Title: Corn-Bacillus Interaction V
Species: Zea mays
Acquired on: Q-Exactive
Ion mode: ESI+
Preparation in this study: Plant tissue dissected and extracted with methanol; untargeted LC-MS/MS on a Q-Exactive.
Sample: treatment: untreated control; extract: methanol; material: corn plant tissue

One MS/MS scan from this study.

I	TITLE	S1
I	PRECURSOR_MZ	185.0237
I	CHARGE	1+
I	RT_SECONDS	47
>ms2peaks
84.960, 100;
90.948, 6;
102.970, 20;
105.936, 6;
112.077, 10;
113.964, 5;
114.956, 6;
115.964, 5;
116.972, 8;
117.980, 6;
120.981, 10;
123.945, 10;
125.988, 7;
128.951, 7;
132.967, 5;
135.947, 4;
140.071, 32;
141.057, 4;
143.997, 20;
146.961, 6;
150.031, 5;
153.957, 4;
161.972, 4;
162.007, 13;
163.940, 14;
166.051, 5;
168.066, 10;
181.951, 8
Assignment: No confident match or formula.
